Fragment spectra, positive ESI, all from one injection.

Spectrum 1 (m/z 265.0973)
265.0970 100 C16H13N2O2+ (precursor)
206.0838 17 C14H10N2+•
247.0867 11 C16H11N2O+
207.0921 4 C14H11N2+
219.0912 3 C15H11N2+
235.0863 2 C15H11N2O+
221.2158 2
185.0717 1 C11H9N2O+
248.0936 1
194.8133 1
Interpretation: Likely Perlolyrine, OCc1ccc(-c2nccc3c2[nH]c2ccccc23)o1 (C16H12N2O2, [M+H]+). It comes off at 2.4 min.
Chance of each structure for C16H12N2O2 [M+H]+: Perlolyrine, OCc1ccc(-c2nccc3c2[nH]c2ccccc23)o1: 0.73 | not listed: 0.27

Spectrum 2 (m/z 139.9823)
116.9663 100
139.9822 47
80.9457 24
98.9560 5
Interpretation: Likely inorganic or metal-containing ion. It comes off at 1.1 min.

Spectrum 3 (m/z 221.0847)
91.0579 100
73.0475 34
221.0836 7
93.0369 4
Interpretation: Likely metal adduct ion. It comes off at 0.8 min.

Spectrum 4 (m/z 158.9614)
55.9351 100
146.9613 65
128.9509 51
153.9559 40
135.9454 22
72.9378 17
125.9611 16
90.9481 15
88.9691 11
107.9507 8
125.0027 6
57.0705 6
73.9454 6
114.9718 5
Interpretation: Likely inorganic or metal-containing ion. It comes off at 1.8 min.

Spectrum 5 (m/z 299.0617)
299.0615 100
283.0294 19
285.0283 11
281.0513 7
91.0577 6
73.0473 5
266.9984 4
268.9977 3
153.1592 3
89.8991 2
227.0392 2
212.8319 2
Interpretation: Likely metal adduct ion. It comes off at 1.1 min.

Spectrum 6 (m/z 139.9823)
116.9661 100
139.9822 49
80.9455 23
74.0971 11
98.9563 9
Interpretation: Likely inorganic or metal-containing ion. It comes off at 2.6 min.

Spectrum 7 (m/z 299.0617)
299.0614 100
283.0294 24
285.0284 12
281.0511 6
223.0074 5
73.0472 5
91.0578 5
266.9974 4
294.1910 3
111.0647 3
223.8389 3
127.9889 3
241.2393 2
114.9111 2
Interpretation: Likely metal adduct ion. It comes off at 1.6 min.

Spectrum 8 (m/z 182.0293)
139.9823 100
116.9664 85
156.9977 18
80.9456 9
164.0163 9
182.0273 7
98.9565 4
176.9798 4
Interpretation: Likely inorganic or metal-containing ion. It comes off at 2.0 min.

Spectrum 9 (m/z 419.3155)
149.0234 100 C8H5O3+
71.0861 98 C5H11+
57.0705 58 C4H9+
85.1017 52 C6H13+
218.9378 27
218.9645 9
167.0343 5 C8H7O4+
93.0686 4
91.1050 4
Interpretation: Ion C26H43O4+, likely [M+H]+ of C26H42O4; structure open. Class: Benzene and substituted derivatives. It comes off at 1.2 min.
Chance of each structure for C26H42O4 [M+H]+: Diisononyl phthalate, CC(C)CCCCCCOC(=O)c1ccccc1C(=O)OCCCCCCC(C)C: 0.30 | Bis(3,5,5-trimethylhexyl) phthalate, CC(CCOC(=O)c1ccccc1C(=O)OCCC(C)CC(C)(C)C)CC(C)(C)C: 0.05 | bis(2,4-dimethylheptyl) benzene-1,2-dicarboxylate, CCCC(C)CC(C)COC(=O)c1ccccc1C(=O)OCC(C)CC(C)CCC: 0.03 | not listed: 0.62

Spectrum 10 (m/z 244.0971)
198.0913 100 C13H12NO+
244.0970 76 C14H14NO3+ (precursor)
181.0649 16 C13H9O+
80.0501 9 C5H6N+
Interpretation: Ion C14H14NO3+, likely [M+H]+ of C14H13NO3; structure open. It comes off at 2.1 min.

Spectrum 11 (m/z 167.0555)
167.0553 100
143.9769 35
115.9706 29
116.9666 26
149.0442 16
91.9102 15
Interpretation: Likely inorganic or metal-containing ion. This scan alone may not settle the call. It comes off at 1.6 min.

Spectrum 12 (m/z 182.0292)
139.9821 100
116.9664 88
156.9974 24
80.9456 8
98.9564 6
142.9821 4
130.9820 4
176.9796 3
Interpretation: Likely inorganic or metal-containing ion. It comes off at 1.0 min.

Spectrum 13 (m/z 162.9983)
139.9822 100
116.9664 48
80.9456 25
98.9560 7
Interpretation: Likely inorganic or metal-containing ion. It comes off at 2.3 min.

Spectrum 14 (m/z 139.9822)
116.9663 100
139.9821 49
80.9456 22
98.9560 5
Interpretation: Likely inorganic or metal-containing ion. It comes off at 1.5 min.

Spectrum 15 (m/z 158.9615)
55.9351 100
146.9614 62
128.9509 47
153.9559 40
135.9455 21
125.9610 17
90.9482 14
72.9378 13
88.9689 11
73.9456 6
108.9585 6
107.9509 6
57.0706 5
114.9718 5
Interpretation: Likely inorganic or metal-containing ion. It comes off at 2.5 min.

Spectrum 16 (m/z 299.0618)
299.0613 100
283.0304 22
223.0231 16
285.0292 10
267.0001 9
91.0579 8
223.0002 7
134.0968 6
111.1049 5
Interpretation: Best ion formula, uncertain: C12H16N2O3PS+. This scan alone may not settle the call. It comes off at 2.6 min.

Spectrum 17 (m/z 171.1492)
89.0714 100 C3H9N2O+
171.1492 86 C9H19N2O+ (precursor)
72.0450 85 C3H6NO+
83.0861 26 C6H11+
100.1122 11 C6H14N+
55.0549 10 C4H7+
Interpretation: Ion C9H19N2O+, likely [M+H]+ of C9H18N2O; structure open. It comes off at 1.8 min.
Chance of each structure for C9H18N2O [M+H]+: 3-Cyclohexyl-1,1-dimethylurea, CN(C)C(=O)NC1CCCCC1: 0.28 | not listed: 0.72

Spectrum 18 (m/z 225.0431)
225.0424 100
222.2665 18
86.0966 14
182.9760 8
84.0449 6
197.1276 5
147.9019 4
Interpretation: Low-mass fragments fit 84.0449 C4H6NO+. Commonly read as 84.0449 (glutamate or glutamine fragment), though other structures fit. No formula scored well. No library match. It comes off at 0.8 min.

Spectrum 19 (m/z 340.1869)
116.0709 100 C5H10NO2+
70.0658 38 C4H8N+
197.1281 24 C10H17N2O2+
86.0966 14 C5H12N+
84.0448 11 C4H6NO+
129.0656 9 C5H9N2O2+
103.9879 3
Interpretation: Tentatively CCC(C)C(NC(=O)C1CCC(=O)N1)C(=O)N1CCCC1C(=O)O or a related isomer (C16H25N3O5, [M+H]+). It comes off at 2.1 min.
Chance of each structure for C16H25N3O5 [M+H]+: CCC(C)C(NC(=O)C1CCC(=O)N1)C(=O)N1CCCC1C(=O)O: 0.60 | CC(C)CC(NC(=O)C1CCC(=O)N1)C(=O)N1CCCC1C(=O)O: 0.11 | not listed: 0.29

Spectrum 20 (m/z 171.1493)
89.0715 100 C3H9N2O+
171.1493 91 C9H19N2O+ (precursor)
72.0450 89 C3H6NO+
83.0861 24 C6H11+
100.1125 9 C6H14N+
55.0550 9 C4H7+
142.1469 3
Interpretation: Ion C9H19N2O+, likely [M+H]+ of C9H18N2O; structure open. It comes off at 1.3 min.
Chance of each structure for C9H18N2O [M+H]+: 3-Cyclohexyl-1,1-dimethylurea, CN(C)C(=O)NC1CCCCC1: 0.28 | not listed: 0.72

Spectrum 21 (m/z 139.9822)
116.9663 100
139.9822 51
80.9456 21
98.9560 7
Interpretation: Likely inorganic or metal-containing ion. It comes off at 1.9 min.

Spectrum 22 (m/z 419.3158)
71.0862 100 C5H11+
149.0234 79 C8H5O3+
57.0706 50 C4H9+
85.1017 44 C6H13+
218.9458 20
221.7548 5
303.3297 4
218.9725 4
218.9151 4
119.0223 4
181.8674 3
342.0529 3
Interpretation: Ion C26H43O4+, likely [M+H]+ of C26H42O4; structure open. Class: Benzene and substituted derivatives. It comes off at 2.1 min.
Chance of each structure for C26H42O4 [M+H]+: Diisononyl phthalate, CC(C)CCCCCCOC(=O)c1ccccc1C(=O)OCCCCCCC(C)C: 0.30 | Bis(3,5,5-trimethylhexyl) phthalate, CC(CCOC(=O)c1ccccc1C(=O)OCCC(C)CC(C)(C)C)CC(C)(C)C: 0.05 | bis(2,4-dimethylheptyl) benzene-1,2-dicarboxylate, CCCC(C)CC(C)COC(=O)c1ccccc1C(=O)OCC(C)CC(C)CCC: 0.03 | not listed: 0.62

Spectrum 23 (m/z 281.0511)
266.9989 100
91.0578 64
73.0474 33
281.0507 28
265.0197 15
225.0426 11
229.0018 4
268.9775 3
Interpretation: Likely siloxane background ion. It comes off at 1.1 min.

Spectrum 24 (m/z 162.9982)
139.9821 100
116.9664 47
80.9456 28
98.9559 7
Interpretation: Likely inorganic or metal-containing ion. It comes off at 1.5 min.

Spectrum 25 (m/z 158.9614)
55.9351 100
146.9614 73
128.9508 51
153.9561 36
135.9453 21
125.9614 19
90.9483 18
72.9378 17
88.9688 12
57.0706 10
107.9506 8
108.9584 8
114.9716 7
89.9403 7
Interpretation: Likely inorganic or metal-containing ion. It comes off at 1.4 min.

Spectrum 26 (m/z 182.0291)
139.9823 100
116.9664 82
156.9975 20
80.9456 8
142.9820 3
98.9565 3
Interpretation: Likely inorganic or metal-containing ion. It comes off at 1.6 min.

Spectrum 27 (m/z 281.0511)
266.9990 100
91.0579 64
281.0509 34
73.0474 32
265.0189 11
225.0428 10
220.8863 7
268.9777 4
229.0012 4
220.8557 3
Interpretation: Likely siloxane background ion. It comes off at 1.8 min.

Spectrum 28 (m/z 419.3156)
71.0861 100 C5H11+
149.0234 83 C8H5O3+
85.1017 52 C6H13+
57.0706 48 C4H9+
218.9662 14
218.9283 13
303.3245 6
351.8130 5
198.2347 5
183.2056 5
97.9443 5
249.8323 5
325.7322 5
352.7989 4
Interpretation: Ion C26H43O4+, likely [M+H]+ of C26H42O4; structure open. Class: Benzene and substituted derivatives. It comes off at 1.5 min.
Chance of each structure for C26H42O4 [M+H]+: Diisononyl phthalate, CC(C)CCCCCCOC(=O)c1ccccc1C(=O)OCCCCCCC(C)C: 0.30 | Bis(3,5,5-trimethylhexyl) phthalate, CC(CCOC(=O)c1ccccc1C(=O)OCCC(C)CC(C)(C)C)CC(C)(C)C: 0.05 | bis(2,4-dimethylheptyl) benzene-1,2-dicarboxylate, CCCC(C)CC(C)COC(=O)c1ccccc1C(=O)OCC(C)CC(C)CCC: 0.03 | not listed: 0.62

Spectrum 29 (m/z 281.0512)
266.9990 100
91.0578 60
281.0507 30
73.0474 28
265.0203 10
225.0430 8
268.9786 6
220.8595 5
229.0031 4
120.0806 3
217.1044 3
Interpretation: Likely siloxane background ion. It comes off at 2.5 min.

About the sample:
Listed for the study as a whole: Botrytis cinerea, Bacillus subtilis
Mass spectrometer: Q Exactive HF
Method: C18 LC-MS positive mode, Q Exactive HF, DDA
Dataset: Botrytis-Bacillus - Interaction
